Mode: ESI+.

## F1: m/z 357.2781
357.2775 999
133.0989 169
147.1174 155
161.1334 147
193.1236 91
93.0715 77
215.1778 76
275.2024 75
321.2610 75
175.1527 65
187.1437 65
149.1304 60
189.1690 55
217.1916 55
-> Ion formula C24H37O2+; adduct and structure open. RT = 6.6 min

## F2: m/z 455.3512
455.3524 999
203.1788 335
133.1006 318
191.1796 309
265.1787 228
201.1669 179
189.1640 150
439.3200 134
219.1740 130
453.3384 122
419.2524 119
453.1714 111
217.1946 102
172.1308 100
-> Ion formula C30H47O3+; adduct and structure open. RT = 6.5 min

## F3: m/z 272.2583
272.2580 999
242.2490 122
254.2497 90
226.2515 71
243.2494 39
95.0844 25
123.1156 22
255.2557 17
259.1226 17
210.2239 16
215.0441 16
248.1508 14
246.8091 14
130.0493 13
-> C16H34NO2+; most likely C16H33NO2 as [M+H]+. No structure assigned. RT = 6.4 min

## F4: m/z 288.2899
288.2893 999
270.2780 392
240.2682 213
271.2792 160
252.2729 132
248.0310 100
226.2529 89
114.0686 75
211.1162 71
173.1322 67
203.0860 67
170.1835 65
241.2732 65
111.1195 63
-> Ion formula C17H38NO2+; adduct and structure open. RT = 6.7 min

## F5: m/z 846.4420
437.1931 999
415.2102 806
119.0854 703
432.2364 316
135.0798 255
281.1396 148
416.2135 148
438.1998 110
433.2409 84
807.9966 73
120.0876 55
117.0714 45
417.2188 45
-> Small ions: 135.0798 C9H11O+, 119.0854 C9H11+. No confident formula. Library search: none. RT = 6.4 min

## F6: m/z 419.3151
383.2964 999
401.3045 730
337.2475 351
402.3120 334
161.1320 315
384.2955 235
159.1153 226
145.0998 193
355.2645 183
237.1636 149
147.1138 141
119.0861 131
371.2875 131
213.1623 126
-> Ion formula C26H43O4+; adduct and structure open. This ion alone may not settle the call. RT = 6.5 min

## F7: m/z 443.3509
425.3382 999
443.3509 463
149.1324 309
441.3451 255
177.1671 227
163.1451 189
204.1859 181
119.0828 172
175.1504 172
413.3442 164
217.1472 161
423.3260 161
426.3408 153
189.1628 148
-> Tentative composition C29H47O3+. RT = 6.6 min

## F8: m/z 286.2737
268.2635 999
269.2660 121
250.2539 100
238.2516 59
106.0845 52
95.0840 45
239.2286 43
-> Neutral losses: H2O to 268.2635. Candidate ion formulas, none certain: C17H36NO2+, score 0.49. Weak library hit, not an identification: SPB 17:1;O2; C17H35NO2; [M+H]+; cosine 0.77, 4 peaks. RT = 6.4 min

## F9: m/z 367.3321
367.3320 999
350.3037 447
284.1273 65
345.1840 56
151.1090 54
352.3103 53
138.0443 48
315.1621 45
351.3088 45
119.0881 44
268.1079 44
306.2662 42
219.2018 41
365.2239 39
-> C22H43N2O2+; most likely C22H42N2O2 as [M+H]+. No structure assigned. RT = 6.6 min.
Fragment ions: 367.3320 = C22H43N2O2+ precursor | 350.3037 = C22H40NO2+

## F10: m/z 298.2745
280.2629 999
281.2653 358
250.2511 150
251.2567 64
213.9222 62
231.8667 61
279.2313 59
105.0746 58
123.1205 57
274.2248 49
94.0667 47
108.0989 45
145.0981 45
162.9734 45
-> Tentative composition C18H36NO2+. RT = 6.5 min.
Ranked candidates for C18H35NO2 [M+H]+: 3-dehydrosphingosine, CCCCCCCCCCCCCC=CC(=O)C(N)CO, p=4% | none of these, p=96%
Fragment ions: 280.2629 = C18H34NO+

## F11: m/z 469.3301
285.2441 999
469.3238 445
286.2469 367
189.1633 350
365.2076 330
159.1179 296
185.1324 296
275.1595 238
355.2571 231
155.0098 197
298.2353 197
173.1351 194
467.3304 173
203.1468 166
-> Tentative composition C30H45O4+. Some main peaks are unassigned, so the spectrum may be mixed. RT = 6.5 min

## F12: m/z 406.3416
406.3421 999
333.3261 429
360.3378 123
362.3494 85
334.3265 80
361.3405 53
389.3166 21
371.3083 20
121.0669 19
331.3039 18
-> Candidate ion formulas, none certain: C24H44N3O2+, score 0.75. If right, neutral C24H43N3O2, [M+H]+. Assuming C24H44N3O2+: fragments: 389.3166 C24H41N2O2+, 360.3378 C23H42N3+, 333.3261 C22H41N2+. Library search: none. RT = 6.9 min

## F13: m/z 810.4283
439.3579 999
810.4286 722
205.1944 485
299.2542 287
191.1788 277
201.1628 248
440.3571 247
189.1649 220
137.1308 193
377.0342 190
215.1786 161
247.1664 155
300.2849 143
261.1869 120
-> Tentative composition C41H64NO15+. This ion alone may not settle the call. RT = 6.9 min.
Fragment ions: 810.4286 = C41H64NO15+ precursor | 439.3579 = C30H47O2+ | 377.0342 = C13H13O13+ | 215.1786 = C16H23+ | 205.1944 = C15H25+ | 201.1628 = C15H21+ | 191.1788 = C14H23+

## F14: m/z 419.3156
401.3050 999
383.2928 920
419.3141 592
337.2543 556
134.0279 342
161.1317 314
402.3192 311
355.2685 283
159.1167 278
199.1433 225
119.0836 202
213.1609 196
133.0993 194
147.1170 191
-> Ion formula C26H43O4+; adduct and structure open. RT = 6.9 min

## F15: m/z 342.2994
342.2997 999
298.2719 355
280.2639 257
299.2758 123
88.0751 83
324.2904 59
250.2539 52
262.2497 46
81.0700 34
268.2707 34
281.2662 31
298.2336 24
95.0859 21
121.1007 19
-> Ion formula C20H40NO3+; adduct and structure open. This scan alone may not settle the call. RT = 6.9 min

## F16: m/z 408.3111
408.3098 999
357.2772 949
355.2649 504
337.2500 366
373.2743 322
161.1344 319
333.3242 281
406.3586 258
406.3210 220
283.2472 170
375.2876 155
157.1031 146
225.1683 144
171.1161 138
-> Tentative composition C24H42NO4+. RT = 6.8 min

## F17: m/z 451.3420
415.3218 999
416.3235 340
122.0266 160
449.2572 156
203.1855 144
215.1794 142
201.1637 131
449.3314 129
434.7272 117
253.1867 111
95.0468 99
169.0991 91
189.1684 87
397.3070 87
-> Tentative composition C27H47O5+. RT = 6.6 min

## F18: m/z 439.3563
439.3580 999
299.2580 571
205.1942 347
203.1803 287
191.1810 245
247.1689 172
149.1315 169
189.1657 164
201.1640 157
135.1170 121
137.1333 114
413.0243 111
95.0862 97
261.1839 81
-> Small ions: 135.1170 C10H15+. No confident formula. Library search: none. RT = 6.8 min

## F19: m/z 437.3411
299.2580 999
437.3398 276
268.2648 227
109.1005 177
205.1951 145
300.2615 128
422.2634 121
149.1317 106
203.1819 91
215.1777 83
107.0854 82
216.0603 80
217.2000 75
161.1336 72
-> Tentative composition C30H45O2+. Some main peaks are unassigned, so the spectrum may be mixed. RT = 7.0 min

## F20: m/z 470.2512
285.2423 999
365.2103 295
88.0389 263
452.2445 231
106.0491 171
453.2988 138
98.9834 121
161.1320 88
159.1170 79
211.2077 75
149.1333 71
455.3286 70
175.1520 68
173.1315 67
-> Probably LPS 14:0, C20H40NO9P, as [M+H]+. RT = 6.6 min.
Fragment ions: 285.2423 = C17H33O3+ | 173.1315 = C13H17+ | 161.1320 = C12H17+ | 159.1170 = C12H15+ | 106.0491 = C3H8NO3+ | 98.9834 = H4O4P+ | 88.0389 = C3H6NO2+

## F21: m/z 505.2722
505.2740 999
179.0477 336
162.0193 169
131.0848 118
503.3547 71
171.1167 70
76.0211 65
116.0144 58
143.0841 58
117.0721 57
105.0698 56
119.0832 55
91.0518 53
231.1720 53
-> Tentative composition C27H41N2O5S+. RT = 6.5 min.
Ranked candidates for C27H42N2O6S [M+H-H2O]+: CCCCCCCc1ccc(CC=CC(SCC(N)C(=O)NCC(=O)O)C(O)CCCC(=O)O)cc1, p=14% | CCCCCCCc1ccccc1CC=CC(SCC(N)C(=O)NCC(=O)O)C(O)CCCC(=O)O, p=9% | CCCCCCCc1cccc(CC=CC(SCC(N)C(=O)NCC(=O)O)C(O)CCCC(=O)O)c1, p=4% | none of these, p=73%
Fragment ions: 505.2740 = C27H41N2O5S+ precursor | 179.0477 = C5H11N2O3S+ | 171.1167 = C13H15+ | 131.0848 = C10H11+ | 105.0698 = C8H9+ | 76.0211 = C2H6NS+

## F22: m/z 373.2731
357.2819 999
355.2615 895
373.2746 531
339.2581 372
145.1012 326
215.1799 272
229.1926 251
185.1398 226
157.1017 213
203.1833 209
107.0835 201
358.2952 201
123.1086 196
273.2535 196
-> Ion formula C24H37O3+; adduct and structure open. Some main peaks are unassigned, so the spectrum may be mixed. RT = 6.8 min

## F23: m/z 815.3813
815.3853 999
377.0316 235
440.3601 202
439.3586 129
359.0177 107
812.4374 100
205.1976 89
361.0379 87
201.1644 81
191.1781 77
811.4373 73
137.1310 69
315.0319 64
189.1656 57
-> C41H60NaO15+; most likely C41H60O15 as [M+Na]+. No structure assigned. RT = 6.9 min.
Ranked candidates for C41H60O15 [M+Na]+: Betavulgaroside II, CC1(C)CCC2(C(=O)O)CCC3(C)C(=CCC4C5(C)CCC(OC6OC(C(=O)O)C7OC(O)(C(=O)O)C(OCC(=O)O)OC7C6O)C(C)(C)C5CCC43C)C2C1, p=20% | C=C1CCC2(C(=O)OC3OC(CO)C(O)C(O)C3O)CCC3(C)C(=CCC4C5(C)CCC(OC6OC(C(=O)O)C(O)C(O)C6O)C(C)(C=O)C5CCC43C)C2C1, p=5% | none of these, p=75%
Fragment ions: 815.3853 = C41H60NaO15+ precursor | 440.3601 = C28H49NaO2+• | 377.0316 = C11H14NaO13+ | 361.0379 = C11H14NaO12+ | 315.0319 = C10H12NaO10+ | 201.1644 = C15H21+ | 191.1781 = C14H23+

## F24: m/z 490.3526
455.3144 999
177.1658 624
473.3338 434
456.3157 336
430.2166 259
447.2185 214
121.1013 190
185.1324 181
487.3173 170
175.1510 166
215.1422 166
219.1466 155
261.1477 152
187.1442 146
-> Ion formula C29H48NO5+; adduct and structure open. Some main peaks are unassigned, so the spectrum may be mixed. RT = 6.7 min

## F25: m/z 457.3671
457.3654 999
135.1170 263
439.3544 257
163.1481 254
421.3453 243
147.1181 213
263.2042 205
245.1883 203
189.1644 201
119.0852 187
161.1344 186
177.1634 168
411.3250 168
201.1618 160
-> Ion formula C30H49O3+; adduct and structure open. This scan alone may not settle the call. RT = 7.1 min

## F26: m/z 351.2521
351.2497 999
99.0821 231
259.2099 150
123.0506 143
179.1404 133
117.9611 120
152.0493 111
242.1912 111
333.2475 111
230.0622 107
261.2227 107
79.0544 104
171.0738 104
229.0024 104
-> Small ions: 79.0544 C6H7+. No confident formula. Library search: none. RT = 7.1 min

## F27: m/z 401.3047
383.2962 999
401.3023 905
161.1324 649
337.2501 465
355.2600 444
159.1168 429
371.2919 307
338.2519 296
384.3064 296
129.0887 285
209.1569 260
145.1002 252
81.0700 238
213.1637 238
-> Ion formula C26H41O3+; adduct and structure open. RT = 6.5 min

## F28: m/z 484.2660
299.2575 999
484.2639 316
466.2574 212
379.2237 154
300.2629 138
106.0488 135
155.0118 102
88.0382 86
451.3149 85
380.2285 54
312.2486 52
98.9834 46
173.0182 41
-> A weak lead: LPS 15:0, C21H42NO9P, [M+H]+. RT = 6.8 min.
Fragment ions: 484.2639 = C21H43NO9P+ precursor | 466.2574 = C21H41NO8P+ | 379.2237 = C18H36O6P+ | 299.2575 = C18H35O3+ | 106.0488 = C3H8NO3+ | 98.9834 = H4O4P+ | 88.0382 = C3H6NO2+

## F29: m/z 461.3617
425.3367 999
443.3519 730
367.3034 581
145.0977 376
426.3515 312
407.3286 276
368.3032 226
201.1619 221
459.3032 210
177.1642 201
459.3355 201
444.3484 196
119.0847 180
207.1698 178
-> Tentative composition C29H49O4+. This ion alone may not settle the call. RT = 6.6 min

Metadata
Source: Mus musculus
MS platform: Bruker impact HD (Q-TOF)
Run details: time: embryonic day 15.5
Dataset: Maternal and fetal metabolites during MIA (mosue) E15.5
